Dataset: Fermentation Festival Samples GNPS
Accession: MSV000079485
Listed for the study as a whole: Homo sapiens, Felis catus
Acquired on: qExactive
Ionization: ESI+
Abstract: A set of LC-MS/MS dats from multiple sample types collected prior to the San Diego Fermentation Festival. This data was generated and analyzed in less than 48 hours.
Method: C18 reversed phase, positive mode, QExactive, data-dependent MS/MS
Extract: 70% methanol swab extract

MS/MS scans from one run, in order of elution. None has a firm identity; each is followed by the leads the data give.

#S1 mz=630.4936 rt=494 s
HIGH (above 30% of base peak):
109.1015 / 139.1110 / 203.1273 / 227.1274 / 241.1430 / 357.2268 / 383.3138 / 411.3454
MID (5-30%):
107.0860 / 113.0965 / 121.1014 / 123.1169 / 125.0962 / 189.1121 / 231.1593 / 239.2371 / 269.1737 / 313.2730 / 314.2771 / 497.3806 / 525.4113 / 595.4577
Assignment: Small ions: 125.0962 C8H13O+, 123.1169 C9H15+, 113.0965 C7H13O+, 109.1015 C8H13+.

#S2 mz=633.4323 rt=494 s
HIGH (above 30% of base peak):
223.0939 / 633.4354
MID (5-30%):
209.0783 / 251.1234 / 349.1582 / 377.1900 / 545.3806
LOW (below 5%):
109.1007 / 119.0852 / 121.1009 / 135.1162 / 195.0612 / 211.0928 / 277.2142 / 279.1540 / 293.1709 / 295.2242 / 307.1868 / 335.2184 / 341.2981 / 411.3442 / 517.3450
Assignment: Small ions: 135.1162 C10H15+, 119.0852 C9H11+, 109.1007 C8H13+.

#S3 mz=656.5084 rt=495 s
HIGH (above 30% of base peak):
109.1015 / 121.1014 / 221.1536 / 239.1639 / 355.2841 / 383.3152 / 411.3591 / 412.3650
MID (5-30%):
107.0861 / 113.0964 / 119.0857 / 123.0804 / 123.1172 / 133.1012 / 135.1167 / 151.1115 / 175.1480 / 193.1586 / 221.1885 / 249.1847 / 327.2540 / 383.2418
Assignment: Small ions: 151.1115 C10H15O+, 135.1167 C10H15+, 133.1012 C10H13+, 123.1172 C9H15+, 123.0804 C8H11O+, 119.0857 C9H11+, 113.0964 C7H13O+, 109.1015 C8H13+.

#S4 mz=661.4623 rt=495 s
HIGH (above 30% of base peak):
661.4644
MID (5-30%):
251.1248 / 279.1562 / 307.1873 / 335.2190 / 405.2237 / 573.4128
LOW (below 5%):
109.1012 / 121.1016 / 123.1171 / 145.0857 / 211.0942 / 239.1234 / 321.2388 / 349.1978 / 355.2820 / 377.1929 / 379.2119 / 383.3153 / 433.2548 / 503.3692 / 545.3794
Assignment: Small ions: 145.0857 C7H13O3+, 123.1171 C9H15+, 109.1012 C8H13+.

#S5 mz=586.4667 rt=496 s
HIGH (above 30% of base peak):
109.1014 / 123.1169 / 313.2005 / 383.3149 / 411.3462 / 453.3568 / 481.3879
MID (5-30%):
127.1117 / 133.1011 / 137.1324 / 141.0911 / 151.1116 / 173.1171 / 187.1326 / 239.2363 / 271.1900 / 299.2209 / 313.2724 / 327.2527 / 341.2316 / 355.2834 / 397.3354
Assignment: Small ions: 173.1171 C9H17O3+, 151.1116 C10H15O+, 141.0911 C8H13O2+, 137.1324 C10H17+, 133.1011 C10H13+, 127.1117 C8H15O+, 123.1169 C9H15+, 109.1014 C8H13+.

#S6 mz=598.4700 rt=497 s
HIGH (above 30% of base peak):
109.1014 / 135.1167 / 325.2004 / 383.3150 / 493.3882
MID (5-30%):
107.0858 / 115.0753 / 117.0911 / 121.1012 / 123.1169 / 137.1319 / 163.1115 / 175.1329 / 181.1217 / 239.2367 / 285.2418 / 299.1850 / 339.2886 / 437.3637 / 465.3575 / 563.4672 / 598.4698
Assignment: Small ions: 163.1115 C11H15O+, 135.1167 C10H15+, 123.1169 C9H15+, 117.0911 C6H13O2+, 115.0753 C6H11O2+, 109.1014 C8H13+, 107.0858 C8H11+.

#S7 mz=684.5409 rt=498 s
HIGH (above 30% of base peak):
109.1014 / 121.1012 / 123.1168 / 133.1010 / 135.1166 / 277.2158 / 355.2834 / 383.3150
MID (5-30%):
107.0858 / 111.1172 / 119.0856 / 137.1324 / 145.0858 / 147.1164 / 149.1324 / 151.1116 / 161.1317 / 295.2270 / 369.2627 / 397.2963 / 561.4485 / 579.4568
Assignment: Small ions: 151.1116 C10H15O+, 149.1324 C11H17+, 147.1164 C11H15+, 145.0858 C7H13O3+, 137.1324 C10H17+, 135.1166 C10H15+, 133.1010 C10H13+, 123.1168 C9H15+, 119.0856 C9H11+, 111.1172 C8H15+, 109.1014 C8H13+, 107.0858 C8H11+.

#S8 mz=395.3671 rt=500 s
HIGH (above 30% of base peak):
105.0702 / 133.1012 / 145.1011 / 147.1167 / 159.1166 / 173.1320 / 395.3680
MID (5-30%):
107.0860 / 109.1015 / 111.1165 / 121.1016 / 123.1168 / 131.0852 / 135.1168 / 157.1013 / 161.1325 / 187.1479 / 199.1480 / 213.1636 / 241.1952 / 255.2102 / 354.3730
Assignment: Small ions: 173.1320 C13H17+, 161.1325 C12H17+, 159.1166 C12H15+, 157.1013 C12H13+, 147.1167 C11H15+, 145.1011 C11H13+, 135.1168 C10H15+, 133.1012 C10H13+, 131.0852 C10H11+, 123.1168 C9H15+, 111.1165 C8H15+, 109.1015 C8H13+, 107.0860 C8H11+, 105.0702 C8H9+.

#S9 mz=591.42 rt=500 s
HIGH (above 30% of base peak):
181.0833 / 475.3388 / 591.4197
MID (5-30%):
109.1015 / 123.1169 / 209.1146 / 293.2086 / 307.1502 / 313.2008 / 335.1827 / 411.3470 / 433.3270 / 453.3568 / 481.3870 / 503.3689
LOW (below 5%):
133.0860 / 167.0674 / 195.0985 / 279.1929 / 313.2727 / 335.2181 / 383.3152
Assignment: Small ions: 133.0860 C6H13O3+, 123.1169 C9H15+, 109.1015 C8H13+.

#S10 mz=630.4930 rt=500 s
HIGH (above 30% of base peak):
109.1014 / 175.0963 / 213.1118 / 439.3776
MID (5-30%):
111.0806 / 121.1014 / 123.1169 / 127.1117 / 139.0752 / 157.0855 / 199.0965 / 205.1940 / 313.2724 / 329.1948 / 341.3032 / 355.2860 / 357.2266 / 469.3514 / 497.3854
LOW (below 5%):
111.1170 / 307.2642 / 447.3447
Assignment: Small ions: 157.0855 C8H13O3+, 127.1117 C8H15O+, 123.1169 C9H15+, 111.0806 C7H11O+, 109.1014 C8H13+.

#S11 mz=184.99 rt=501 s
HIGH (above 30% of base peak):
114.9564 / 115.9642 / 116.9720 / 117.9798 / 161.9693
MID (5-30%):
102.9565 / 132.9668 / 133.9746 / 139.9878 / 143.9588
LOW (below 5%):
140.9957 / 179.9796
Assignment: Reads as inorganic or metal-containing ion.

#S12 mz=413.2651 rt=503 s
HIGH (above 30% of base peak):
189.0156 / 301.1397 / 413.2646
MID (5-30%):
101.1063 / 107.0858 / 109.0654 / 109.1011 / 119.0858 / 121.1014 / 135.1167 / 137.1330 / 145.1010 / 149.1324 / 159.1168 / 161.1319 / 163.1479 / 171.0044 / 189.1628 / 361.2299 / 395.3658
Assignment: Small ions: 163.1479 C12H19+, 161.1319 C12H17+, 159.1168 C12H15+, 149.1324 C11H17+, 145.1010 C11H13+, 137.1330 C10H17+, 135.1167 C10H15+, 119.0858 C9H11+, 109.1011 C8H13+, 107.0858 C8H11+.

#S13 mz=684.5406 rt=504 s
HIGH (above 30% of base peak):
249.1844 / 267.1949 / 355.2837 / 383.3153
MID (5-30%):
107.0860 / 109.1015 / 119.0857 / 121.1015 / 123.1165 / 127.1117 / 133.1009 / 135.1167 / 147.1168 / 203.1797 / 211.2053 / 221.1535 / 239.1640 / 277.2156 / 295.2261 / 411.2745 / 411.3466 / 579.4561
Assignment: Small ions: 147.1168 C11H15+, 135.1167 C10H15+, 133.1009 C10H13+, 127.1117 C8H15O+, 123.1165 C9H15+, 119.0857 C9H11+, 109.1015 C8H13+, 107.0860 C8H11+.

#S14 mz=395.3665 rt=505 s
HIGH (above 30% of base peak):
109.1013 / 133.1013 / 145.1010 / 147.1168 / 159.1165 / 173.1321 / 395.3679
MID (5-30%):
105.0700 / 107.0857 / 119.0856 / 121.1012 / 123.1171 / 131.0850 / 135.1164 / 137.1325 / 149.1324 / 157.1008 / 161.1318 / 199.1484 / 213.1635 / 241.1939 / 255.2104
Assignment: Small ions: 173.1321 C13H17+, 159.1165 C12H15+, 157.1008 C12H13+, 149.1324 C11H17+, 147.1168 C11H15+, 145.1010 C11H13+, 137.1325 C10H17+, 135.1164 C10H15+, 133.1013 C10H13+, 131.0850 C10H11+, 123.1171 C9H15+, 119.0856 C9H11+, 109.1013 C8H13+, 107.0857 C8H11+, 105.0700 C8H9+.

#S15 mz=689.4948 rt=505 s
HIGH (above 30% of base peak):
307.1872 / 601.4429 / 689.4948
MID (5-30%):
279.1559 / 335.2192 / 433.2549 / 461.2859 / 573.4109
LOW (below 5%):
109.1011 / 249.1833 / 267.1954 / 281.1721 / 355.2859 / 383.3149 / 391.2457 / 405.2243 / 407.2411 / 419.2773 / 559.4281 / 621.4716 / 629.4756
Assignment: Small ions: 109.1011 C8H13+.

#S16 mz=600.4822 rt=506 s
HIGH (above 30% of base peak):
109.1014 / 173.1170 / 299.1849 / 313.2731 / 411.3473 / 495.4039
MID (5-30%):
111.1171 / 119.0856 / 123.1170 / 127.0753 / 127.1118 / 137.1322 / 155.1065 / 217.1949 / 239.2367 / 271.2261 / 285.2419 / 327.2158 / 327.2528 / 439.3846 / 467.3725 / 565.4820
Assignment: Small ions: 173.1170 C9H17O3+, 155.1065 C9H15O2+, 137.1322 C10H17+, 127.1118 C8H15O+, 127.0753 C7H11O2+, 123.1170 C9H15+, 119.0856 C9H11+, 111.1171 C8H15+, 109.1014 C8H13+.

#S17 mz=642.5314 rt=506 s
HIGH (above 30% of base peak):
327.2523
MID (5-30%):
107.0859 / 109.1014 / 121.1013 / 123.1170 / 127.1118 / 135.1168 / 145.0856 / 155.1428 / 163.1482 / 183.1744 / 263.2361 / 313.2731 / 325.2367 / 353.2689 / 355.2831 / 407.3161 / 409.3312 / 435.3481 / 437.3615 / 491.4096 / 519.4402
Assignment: Small ions: 163.1482 C12H19+, 155.1428 C10H19O+, 145.0856 C7H13O3+, 135.1168 C10H15+, 127.1118 C8H15O+, 123.1170 C9H15+, 109.1014 C8H13+, 107.0859 C8H11+.

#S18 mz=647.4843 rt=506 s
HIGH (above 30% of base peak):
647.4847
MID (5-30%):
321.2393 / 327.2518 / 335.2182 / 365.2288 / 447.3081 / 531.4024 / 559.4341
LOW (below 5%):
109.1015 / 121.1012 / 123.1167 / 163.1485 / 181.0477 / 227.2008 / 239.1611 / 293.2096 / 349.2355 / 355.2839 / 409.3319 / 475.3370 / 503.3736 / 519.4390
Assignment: Small ions: 163.1485 C12H19+, 123.1167 C9H15+, 109.1015 C8H13+.

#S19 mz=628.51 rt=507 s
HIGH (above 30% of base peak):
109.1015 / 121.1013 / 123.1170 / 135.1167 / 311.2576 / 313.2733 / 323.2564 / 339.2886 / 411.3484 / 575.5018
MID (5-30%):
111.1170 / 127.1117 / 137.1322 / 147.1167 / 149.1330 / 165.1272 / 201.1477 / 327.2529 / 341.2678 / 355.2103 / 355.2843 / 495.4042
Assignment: Small ions: 165.1272 C11H17O+, 147.1167 C11H15+, 137.1322 C10H17+, 135.1167 C10H15+, 127.1117 C8H15O+, 123.1170 C9H15+, 111.1170 C8H15+, 109.1015 C8H13+.

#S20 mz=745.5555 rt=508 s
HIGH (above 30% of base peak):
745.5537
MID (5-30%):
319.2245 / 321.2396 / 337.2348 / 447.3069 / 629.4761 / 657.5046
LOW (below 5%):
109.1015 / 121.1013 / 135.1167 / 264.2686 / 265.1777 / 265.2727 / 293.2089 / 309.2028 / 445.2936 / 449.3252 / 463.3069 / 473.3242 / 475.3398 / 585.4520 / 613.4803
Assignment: Small ions: 135.1167 C10H15+, 109.1015 C8H13+.

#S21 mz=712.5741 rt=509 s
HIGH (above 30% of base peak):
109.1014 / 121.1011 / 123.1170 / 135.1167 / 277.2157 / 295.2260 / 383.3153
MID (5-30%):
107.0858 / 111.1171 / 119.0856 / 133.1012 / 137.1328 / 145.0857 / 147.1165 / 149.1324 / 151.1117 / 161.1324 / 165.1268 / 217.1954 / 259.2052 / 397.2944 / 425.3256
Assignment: Small ions: 161.1324 C12H17+, 151.1117 C10H15O+, 149.1324 C11H17+, 147.1165 C11H15+, 145.0857 C7H13O3+, 137.1328 C10H17+, 135.1167 C10H15+, 133.1012 C10H13+, 123.1170 C9H15+, 119.0856 C9H11+, 111.1171 C8H15+, 109.1014 C8H13+, 107.0858 C8H11+.

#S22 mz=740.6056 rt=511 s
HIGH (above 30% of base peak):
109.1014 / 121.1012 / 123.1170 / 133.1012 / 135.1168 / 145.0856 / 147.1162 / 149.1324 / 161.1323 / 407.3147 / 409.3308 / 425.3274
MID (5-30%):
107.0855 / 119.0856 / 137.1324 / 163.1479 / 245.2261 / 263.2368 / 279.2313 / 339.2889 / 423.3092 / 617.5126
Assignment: Small ions: 163.1479 C12H19+, 161.1323 C12H17+, 149.1324 C11H17+, 145.0856 C7H13O3+, 137.1324 C10H17+, 135.1168 C10H15+, 133.1012 C10H13+, 123.1170 C9H15+, 119.0856 C9H11+, 109.1014 C8H13+, 107.0855 C8H11+.
